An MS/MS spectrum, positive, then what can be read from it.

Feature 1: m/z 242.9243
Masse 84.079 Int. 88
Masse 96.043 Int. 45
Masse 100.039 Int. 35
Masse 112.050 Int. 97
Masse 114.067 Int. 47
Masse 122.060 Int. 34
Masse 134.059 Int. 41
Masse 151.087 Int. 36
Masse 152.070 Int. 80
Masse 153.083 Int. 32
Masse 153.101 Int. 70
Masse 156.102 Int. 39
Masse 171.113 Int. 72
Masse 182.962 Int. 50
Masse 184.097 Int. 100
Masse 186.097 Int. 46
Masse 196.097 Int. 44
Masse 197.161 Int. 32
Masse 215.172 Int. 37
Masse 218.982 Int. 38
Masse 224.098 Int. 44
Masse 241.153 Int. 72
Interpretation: No annotation. Retention time: 0.2 min.

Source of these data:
Species: Mus musculus
Instrument: maXis
This injection: sex: female; extract: 50% methanol; health: healthy; material: feces; method: C18 reverse phase, positive ESI, Bruker maXis Impact; treatment: Salmonella infection; time: day 10
Data set: SEED - Mouse Fecal Samples
Tags: mouse, fecal, CMI, SEED
Accession: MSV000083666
